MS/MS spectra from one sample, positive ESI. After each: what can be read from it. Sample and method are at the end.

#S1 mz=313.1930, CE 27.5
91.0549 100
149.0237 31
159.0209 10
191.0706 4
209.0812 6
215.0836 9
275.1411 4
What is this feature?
By mass alone: 91.0549 C7H7+. Possible markers: 91.0549 (benzyl or tropylium). Ranked ion formulas (unconfirmed): C17H30O3P+ (score 0.42, explains 62%). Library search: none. The spectrum may be mixed. tR 1092 s.

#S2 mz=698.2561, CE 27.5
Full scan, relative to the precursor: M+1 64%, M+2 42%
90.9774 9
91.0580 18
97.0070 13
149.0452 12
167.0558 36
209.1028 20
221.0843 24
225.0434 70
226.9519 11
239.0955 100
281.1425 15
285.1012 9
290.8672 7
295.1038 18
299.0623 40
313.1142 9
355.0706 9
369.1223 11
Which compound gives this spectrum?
Likely siloxane background ion. (p = 0.95). tR 1092 s.

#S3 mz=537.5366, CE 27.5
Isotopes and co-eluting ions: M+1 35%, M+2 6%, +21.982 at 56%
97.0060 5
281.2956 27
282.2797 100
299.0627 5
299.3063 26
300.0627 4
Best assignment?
[M+H]+ of C34H68N2O2; probably N-[2-(hexadecanoylamino)ethyl]hexadecanamide, CCCCCCCCCCCCCCCC(=O)NCCNC(=O)CCCCCCCCCCCCCCC or a near isomer. Likely class: Fatty Acyls. (p = 0.72). tR 1092 s.
Chance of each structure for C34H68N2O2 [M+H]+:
N-[2-(hexadecanoylamino)ethyl]hexadecanamide, CCCCCCCCCCCCCCCC(=O)NCCNC(=O)CCCCCCCCCCCCCCC (0.72)
2-hexyl-N-[2-(2-hexyldecanoylamino)ethyl]decanamide, CCCCCCCCC(CCCCCC)C(=O)NCCNC(=O)C(CCCCCC)CCCCCCCC (0.04)
not listed (0.24)
Annotated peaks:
281.2956: C18H37N2+
282.2797: C18H36NO+
299.3063: C18H39N2O+

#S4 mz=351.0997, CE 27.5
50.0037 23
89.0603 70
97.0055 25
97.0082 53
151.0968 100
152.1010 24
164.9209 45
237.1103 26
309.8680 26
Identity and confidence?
The ion is C19H20KO4+. This ion alone may not settle the call. The spectrum may be mixed. tR 1090 s.

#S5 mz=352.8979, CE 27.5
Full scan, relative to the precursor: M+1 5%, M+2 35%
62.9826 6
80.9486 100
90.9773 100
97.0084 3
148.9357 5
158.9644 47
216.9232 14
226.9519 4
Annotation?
Likely inorganic or metal-containing ion. (p = 0.80). tR 1089 s.

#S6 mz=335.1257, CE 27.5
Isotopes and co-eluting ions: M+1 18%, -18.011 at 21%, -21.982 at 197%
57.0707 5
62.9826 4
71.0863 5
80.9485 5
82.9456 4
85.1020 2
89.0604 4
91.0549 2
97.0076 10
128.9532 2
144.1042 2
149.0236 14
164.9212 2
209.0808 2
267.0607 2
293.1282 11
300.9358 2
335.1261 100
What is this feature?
The ion is C19H20NaO4+. This ion alone may not settle the call. tR 1091 s.

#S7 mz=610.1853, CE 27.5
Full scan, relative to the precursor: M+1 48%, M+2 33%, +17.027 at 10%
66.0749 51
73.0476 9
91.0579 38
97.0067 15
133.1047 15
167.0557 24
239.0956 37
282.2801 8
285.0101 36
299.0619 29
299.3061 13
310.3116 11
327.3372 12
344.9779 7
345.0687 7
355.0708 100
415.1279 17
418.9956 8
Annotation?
Likely siloxane background ion. (p = 0.95). tR 1090 s.

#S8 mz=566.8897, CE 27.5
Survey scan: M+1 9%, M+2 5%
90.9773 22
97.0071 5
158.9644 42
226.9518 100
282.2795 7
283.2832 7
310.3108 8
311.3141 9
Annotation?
Likely salt cluster ion: C8O8F12Na5+. (p = 0.82). tR 1091 s.

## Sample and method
Organism: Homo sapiens
Instrument: Thermo Q Exactive Orbitrap
Time: day 0
Treatment: adipogenic differentiation cocktail
Strain: TERT-hWA
Extract: ACN phase
Method: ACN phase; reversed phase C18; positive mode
Material: Adipocyte spheroids
Project: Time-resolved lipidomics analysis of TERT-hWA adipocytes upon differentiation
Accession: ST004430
